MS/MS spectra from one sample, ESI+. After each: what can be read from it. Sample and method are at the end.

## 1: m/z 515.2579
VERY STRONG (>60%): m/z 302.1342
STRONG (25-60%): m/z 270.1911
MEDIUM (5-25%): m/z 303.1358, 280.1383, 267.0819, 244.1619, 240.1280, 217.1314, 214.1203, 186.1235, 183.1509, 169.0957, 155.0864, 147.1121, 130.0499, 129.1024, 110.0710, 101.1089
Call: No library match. No formula scored well. Low-mass fragments fit 147.1121 C6H15N2O2+, 130.0499 C5H8NO3+, 129.1024 C6H13N2O+, 110.0710 C5H8N3+. It comes off at 3.1 min.

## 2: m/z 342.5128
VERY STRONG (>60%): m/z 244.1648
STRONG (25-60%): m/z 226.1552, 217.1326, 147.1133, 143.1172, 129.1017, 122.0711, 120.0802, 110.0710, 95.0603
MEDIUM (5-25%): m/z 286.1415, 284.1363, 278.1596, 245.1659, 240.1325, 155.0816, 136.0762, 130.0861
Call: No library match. No formula scored well. Low-mass fragments fit 136.0762 C8H10NO+, 122.0711 C6H8N3+, 120.0802 C8H10N+, 110.0710 C5H8N3+, 95.0603 C5H7N2+. It comes off at 3.8 min.

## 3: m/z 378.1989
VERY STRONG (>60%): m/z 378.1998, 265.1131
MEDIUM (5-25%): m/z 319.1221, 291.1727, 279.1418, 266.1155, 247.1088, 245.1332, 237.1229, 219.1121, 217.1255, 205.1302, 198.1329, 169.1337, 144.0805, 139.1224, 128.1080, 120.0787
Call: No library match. No formula scored well. Low-mass fragments fit 169.1337 C9H17N2O+, 144.0805 C10H10N+, 139.1224 C8H15N2+. It comes off at 5.6 min.

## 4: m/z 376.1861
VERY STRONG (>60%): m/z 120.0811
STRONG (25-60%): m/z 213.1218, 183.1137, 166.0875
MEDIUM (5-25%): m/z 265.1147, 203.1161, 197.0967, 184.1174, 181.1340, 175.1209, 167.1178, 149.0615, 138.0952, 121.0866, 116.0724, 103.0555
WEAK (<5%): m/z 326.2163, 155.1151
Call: Ion C19H26N3O5+, likely [M+H]+ of C19H25N3O5; structure open. It comes off at 5.7 min.

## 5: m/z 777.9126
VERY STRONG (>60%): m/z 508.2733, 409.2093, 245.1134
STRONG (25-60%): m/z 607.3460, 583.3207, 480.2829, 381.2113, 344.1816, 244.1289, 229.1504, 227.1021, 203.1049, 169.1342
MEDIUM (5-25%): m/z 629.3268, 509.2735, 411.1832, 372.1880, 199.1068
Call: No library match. No formula scored well. Low-mass fragments fit 169.1342 C9H17N2O+. It comes off at 6.2 min.

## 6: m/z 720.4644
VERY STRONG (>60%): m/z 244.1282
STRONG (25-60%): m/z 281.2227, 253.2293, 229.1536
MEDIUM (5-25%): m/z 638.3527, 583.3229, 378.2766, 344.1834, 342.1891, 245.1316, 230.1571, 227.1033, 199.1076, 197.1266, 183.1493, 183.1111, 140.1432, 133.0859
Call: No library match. No formula scored well. Low-mass fragments fit 140.1432 C9H18N+, 133.0859 C6H13O3+. It comes off at 6.3 min.

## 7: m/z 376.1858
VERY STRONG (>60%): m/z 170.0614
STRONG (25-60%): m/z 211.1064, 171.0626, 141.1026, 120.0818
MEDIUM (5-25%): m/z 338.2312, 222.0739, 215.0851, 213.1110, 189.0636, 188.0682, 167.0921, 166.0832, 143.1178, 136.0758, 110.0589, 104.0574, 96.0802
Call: Ion formula probably C19H26N3O5+. This scan alone may not settle the call. It comes off at 6.4 min.

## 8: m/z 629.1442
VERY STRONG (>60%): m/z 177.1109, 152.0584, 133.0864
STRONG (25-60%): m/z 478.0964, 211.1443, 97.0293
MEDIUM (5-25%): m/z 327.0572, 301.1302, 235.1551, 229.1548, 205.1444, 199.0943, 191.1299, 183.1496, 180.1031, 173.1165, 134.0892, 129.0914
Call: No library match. No formula scored well. Low-mass fragments fit 133.0864 C6H13O3+, 129.0914 C7H13O2+. It comes off at 7.1 min.

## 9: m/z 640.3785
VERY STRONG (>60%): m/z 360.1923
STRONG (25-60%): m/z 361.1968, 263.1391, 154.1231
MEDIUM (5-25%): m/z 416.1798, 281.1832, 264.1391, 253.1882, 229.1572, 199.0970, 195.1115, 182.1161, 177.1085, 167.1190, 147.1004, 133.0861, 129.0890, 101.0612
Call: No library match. No formula scored well. Low-mass fragments fit 154.1231 C9H16NO+, 133.0861 C6H13O3+. It comes off at 7.2 min.

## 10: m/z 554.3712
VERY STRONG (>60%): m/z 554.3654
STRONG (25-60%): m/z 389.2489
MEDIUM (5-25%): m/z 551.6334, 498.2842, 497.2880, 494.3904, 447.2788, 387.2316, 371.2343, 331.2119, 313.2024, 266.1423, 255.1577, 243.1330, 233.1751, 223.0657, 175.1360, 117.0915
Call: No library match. No formula scored well. Low-mass fragments fit 117.0915 C6H13O2+. It comes off at 9.5 min.

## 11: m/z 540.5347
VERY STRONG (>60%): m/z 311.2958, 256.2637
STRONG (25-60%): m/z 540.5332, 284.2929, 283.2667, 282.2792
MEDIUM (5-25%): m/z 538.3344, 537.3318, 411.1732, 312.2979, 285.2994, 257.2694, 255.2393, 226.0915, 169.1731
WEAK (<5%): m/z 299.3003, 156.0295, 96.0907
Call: Ion formula probably C34H70NO3+. This scan alone may not settle the call. It comes off at 9.8 min.

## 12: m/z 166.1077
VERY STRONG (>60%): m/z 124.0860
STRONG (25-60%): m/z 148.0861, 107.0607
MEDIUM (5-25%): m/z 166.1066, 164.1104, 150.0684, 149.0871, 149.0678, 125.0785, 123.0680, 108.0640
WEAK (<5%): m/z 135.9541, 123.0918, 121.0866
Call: Ion formula probably C7H12N5+. The call may need more than this one scan. It comes off at 13.1 min.

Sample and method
Source: Staphylococcus aureus
Instrument: maXis
Preparation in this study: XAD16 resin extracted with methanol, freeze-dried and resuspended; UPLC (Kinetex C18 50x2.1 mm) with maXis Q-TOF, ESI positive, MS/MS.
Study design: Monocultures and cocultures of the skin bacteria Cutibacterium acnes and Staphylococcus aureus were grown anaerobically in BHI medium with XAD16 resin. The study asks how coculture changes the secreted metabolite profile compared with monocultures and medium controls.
Setting: anaerobic
Method: C18 reversed phase, maXis Q-TOF, ESI positive
Material: culture XAD16 extract
Strain: JE2
Treatment: monoculture
Medium: BHI with XAD16
Extract: methanol-water (4:1)
Study: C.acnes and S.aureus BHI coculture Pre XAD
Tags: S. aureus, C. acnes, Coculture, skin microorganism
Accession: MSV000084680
